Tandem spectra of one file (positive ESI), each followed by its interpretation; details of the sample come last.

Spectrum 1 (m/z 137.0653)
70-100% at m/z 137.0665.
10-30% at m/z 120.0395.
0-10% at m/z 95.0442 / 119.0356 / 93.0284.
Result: Composition C5H6N5+; not identified further. The selected precursor is its M+1 isotope peak. Retention time: 6.4 min.

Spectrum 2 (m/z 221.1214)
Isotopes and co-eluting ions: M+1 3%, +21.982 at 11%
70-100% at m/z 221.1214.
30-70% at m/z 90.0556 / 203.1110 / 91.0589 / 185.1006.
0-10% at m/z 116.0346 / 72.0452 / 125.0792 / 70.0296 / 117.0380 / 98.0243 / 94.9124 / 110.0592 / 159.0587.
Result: Composition C9H18NO5+; not identified further. The selected precursor is its M+1 isotope peak. Retention time: 6.5 min.

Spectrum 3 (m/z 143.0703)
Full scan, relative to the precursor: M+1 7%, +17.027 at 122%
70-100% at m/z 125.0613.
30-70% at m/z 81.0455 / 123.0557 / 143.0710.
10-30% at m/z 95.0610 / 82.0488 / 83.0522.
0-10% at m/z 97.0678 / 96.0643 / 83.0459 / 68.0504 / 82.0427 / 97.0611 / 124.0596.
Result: Ion formula probably C7H11O3+. Possibly formed in the source. Some main peaks are unassigned, so the spectrum may be mixed. Retention time: 7.9 min.

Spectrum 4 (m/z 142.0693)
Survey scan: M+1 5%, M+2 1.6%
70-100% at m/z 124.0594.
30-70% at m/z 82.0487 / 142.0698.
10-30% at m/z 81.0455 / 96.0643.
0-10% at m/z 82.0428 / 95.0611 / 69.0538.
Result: Composition C6H9N2O2+; not identified further. The selected precursor is its M+1 isotope peak. Retention time: 7.8 min.

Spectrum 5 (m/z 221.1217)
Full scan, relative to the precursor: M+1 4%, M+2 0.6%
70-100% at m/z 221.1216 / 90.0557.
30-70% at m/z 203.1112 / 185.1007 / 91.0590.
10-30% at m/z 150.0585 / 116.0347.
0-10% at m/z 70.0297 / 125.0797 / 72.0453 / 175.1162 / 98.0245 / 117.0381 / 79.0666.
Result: Composition C9H18NO5+; not identified further. The selected precursor is its M+1 isotope peak. Retention time: 6.1 min.

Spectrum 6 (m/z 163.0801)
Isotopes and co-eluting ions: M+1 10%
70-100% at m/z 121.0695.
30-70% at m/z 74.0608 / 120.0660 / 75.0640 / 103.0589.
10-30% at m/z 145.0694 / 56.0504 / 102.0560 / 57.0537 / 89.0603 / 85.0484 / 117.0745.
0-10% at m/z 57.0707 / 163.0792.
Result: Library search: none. No formula scored well. Losses from the precursor: H2O to 145.0694, C2H2O to 121.0695, CH2O2 to 117.0745, C2H4O2 to 103.0589. Small ions: 89.0603 C4H9O2+, 57.0707 C4H9+. Commonly read as 89.0603 (polyethylene glycol unit), though other structures fit. Retention time: 7.2 min.

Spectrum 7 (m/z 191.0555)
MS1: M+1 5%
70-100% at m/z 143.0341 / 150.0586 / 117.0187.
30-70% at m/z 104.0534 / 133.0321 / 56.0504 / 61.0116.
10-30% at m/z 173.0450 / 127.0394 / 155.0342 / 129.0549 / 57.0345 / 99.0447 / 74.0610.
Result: Likely formula C7H10O6 ([M+H]+, ion C7H11O6+). Retention time: 8.3 min.

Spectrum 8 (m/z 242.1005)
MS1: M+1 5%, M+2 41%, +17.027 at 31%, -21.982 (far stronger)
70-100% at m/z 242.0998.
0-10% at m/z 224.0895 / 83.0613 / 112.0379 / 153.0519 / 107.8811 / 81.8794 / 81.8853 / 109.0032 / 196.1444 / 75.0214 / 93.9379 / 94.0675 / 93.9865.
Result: [M+Na]+ of C9H17NO5, probably pantothenic acid, CC(C)(CO)C(O)C(=O)NCCC(=O)O. Retention time: 6.1 min.
Ranked candidates for C9H17NO5 [M+Na]+: 0.83 pantothenic acid, CC(C)(CO)C(O)C(=O)NCCC(=O)O | 0.17 none of these

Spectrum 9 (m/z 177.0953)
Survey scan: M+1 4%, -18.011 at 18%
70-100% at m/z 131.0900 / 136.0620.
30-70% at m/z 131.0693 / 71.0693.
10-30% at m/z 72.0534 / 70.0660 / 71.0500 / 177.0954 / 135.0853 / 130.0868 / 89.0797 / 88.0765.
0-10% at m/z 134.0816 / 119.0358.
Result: Composition C7H14NO4+; not identified further. The selected precursor is its M+1 isotope peak. Retention time: 6.3 min.

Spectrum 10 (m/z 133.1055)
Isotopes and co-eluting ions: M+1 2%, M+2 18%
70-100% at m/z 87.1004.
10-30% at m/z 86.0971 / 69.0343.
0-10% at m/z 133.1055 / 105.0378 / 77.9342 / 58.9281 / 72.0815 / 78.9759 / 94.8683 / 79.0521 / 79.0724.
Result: Composition C6H14NO2+; not identified further. The selected precursor is its M+1 isotope peak. Retention time: 7.4 min.

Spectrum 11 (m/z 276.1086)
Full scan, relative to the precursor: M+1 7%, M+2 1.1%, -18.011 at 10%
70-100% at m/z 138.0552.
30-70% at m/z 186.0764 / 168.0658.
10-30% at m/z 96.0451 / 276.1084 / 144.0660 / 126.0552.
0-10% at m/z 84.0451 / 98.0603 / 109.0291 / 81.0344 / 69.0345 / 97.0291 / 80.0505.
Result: [M+H-H2O]+ of C11H19NO8; probably N-Acetylmuramic Acid, CC(=O)NC1C(O)OC(CO)C(O)C1OC(C)C(=O)O or a near isomer. Likely class: Organooxygen compounds. Retention time: 5.9 min.
Ranked candidates: 0.39 N-Acetylmuramic Acid, CC(=O)NC1C(O)OC(CO)C(O)C1OC(C)C(=O)O as [M+H-H2O]+ | 0.13 CC(O)=NC1C2OCC(O2)C(O)C1OC(C)C(=O)O as [M+H]+ | 0.48 none of these

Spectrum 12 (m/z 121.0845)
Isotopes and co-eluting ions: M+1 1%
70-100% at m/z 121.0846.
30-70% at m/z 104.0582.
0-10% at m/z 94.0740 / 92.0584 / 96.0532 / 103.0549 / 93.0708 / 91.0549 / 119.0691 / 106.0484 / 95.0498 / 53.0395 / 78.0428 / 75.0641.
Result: Ion formula probably C8H10N+. The selected precursor is its M+1 isotope peak. Retention time: 7.0 min.

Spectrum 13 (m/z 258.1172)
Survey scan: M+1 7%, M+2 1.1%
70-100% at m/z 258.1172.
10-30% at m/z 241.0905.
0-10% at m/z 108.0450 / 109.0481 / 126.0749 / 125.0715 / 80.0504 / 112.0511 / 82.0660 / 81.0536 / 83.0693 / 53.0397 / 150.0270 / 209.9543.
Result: Composition C11H17N2O5+; not identified further. The selected precursor is its M+1 isotope peak. Retention time: 6.2 min.

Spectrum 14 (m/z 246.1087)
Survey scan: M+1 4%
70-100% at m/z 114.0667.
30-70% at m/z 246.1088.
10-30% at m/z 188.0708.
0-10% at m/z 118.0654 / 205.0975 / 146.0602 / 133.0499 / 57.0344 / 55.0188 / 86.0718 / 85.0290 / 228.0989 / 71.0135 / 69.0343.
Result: Likely formula C9H15N3O5 ([M+H]+, ion C9H16N3O5+). This scan alone may not settle the call. Retention time: 8.3 min.

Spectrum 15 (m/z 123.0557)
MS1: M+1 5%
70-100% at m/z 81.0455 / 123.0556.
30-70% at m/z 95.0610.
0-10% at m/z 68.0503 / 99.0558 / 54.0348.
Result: [M+H-H2O]+ of C6H8N2O2, probably imidazole propionate, O=C(O)CCc1c[nH]cn1. Retention time: 7.7 min.
Ranked candidates for C6H8N2O2 [M+H-H2O]+: 0.81 imidazole propionate, O=C(O)CCc1c[nH]cn1 | 0.19 none of these

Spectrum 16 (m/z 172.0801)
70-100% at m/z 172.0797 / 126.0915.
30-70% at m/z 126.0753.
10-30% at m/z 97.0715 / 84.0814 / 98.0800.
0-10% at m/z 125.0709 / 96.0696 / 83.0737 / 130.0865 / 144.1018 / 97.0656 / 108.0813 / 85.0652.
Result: Composition C7H11N2O3+; not identified further. The selected precursor is its M+1 isotope peak. The spectrum may be mixed. Retention time: 6.4 min.

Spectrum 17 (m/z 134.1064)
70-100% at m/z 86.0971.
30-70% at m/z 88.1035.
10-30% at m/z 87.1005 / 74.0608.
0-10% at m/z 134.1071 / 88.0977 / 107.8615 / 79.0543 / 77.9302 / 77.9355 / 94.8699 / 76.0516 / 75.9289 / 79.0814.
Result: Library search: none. No formula scored well. Small ions: 86.0971 C5H12N+, 74.0608 C3H8NO+. Commonly read as 86.0971 (leucine or isoleucine immonium), though other structures fit. Retention time: 7.6 min.

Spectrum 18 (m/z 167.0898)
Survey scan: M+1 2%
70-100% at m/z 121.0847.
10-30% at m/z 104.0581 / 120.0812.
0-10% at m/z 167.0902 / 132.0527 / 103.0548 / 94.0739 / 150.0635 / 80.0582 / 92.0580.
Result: Composition C9H12NO2+; not identified further. The selected precursor is its M+1 isotope peak. Retention time: 6.9 min.

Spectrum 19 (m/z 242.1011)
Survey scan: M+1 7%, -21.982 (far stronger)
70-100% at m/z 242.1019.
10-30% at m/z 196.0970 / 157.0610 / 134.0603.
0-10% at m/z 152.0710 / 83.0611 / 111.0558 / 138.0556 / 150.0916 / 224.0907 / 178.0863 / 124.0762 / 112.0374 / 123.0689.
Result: Ion formula probably C9H17NNaO5+. This scan alone may not settle the call. Retention time: 6.6 min.

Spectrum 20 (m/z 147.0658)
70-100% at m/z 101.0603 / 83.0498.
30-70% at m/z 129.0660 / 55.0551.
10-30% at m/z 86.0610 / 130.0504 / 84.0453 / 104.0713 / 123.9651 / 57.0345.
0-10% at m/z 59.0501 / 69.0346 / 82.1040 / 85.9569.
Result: Tentatively 2-Methylglutaric acid, CC(CCC(=O)O)C(=O)O (C6H10O4, [M+H]+). The spectrum may be mixed. Retention time: 8.2 min.
Ranked candidates for C6H10O4 [M+H]+: 0.53 2-Methylglutaric acid, CC(CCC(=O)O)C(=O)O | 0.47 none of these

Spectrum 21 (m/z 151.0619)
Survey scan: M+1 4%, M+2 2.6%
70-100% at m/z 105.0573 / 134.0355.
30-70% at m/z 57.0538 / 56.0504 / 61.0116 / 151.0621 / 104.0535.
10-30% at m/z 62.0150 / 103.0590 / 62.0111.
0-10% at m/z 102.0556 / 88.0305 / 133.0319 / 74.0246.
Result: Composition C5H12NO2S+; not identified further. The selected precursor is its M+1 isotope peak. Retention time: 8.2 min.

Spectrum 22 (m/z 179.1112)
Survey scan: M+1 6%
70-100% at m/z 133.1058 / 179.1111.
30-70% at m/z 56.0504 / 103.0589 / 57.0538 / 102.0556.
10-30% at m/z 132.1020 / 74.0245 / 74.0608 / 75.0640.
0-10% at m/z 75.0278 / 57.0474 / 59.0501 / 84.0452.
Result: Composition C7H16NO4+; not identified further. The selected precursor is its M+1 isotope peak. Retention time: 8.6 min.

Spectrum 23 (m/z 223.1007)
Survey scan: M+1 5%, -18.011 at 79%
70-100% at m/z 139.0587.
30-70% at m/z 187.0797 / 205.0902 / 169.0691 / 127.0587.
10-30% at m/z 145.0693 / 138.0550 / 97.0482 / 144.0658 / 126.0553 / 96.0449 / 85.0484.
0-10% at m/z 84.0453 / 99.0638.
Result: Composition C8H16NO6+; not identified further. The selected precursor is its M+1 isotope peak. Retention time: 8.5 min.

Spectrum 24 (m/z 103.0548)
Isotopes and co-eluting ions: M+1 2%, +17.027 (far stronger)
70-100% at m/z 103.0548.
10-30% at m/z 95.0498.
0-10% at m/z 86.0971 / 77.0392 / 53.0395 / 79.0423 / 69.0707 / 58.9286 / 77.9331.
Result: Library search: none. No formula scored well. Small ions: 77.0392 C6H5+. Retention time: 7.0 min.

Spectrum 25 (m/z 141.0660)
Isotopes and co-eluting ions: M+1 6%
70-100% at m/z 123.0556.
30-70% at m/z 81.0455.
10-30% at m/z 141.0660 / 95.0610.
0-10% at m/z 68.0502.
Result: Tentatively imidazole propionate, O=C(O)CCc1c[nH]cn1 (C6H8N2O2, [M+H]+). Retention time: 8.0 min.
Ranked candidates for C6H8N2O2 [M+H]+: 0.53 imidazole propionate, O=C(O)CCc1c[nH]cn1 | 0.05 2-(1,2-dihydropyrazin-2-yl)acetic acid, O=C(O)CC1C=NC=CN1 | 0.42 none of these

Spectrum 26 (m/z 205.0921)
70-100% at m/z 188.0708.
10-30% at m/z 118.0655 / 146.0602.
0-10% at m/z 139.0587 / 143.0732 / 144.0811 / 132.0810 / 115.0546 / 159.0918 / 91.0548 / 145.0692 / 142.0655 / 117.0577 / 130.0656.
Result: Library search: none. No formula scored well. Small ions: 144.0811 C10H10N+, 132.0810 C9H10N+. The spectrum may be mixed. Retention time: 8.5 min.

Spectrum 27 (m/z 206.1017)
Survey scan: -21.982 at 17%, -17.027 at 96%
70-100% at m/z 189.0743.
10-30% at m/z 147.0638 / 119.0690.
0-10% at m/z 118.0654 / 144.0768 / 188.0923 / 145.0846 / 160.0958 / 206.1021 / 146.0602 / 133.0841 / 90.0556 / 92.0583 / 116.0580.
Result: Likely magnesium adduct ion: MgC8H17NO2Na+. Retention time: 8.1 min.

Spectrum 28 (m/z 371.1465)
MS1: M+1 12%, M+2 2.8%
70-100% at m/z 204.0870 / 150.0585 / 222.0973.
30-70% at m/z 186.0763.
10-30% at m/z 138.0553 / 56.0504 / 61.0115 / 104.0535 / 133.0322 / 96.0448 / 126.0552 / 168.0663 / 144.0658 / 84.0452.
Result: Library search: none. No formula scored well. Losses from the precursor: C8H13NO5 to 168.0663. Small ions: 138.0553 C7H8NO2+, 96.0448 C5H6NO+, 56.0504 C3H6N+. Retention time: 8.4 min.

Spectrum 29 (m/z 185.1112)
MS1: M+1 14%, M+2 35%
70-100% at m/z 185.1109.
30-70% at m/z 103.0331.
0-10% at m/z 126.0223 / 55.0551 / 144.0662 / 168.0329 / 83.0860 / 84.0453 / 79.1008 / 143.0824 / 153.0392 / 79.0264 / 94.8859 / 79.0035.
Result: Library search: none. Formula candidates: C9H17N2S+ (score 0.19, explains 33%). Small ions: 83.0860 C6H11+, 55.0551 C4H7+. Retention time: 6.8 min.

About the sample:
Organism or sample type: Homo sapiens
Instrument: Thermo Q Exactive HF hybrid Orbitrap
Time: infancy
Clinical group: not peanut allergic (tolerant)
Material: feces
Run details: allergic infant: Tolerant infant; chromatography: HILIC; SeQuant ZIC-pHILIC (150 x 2.1 mm,5um)
Dataset: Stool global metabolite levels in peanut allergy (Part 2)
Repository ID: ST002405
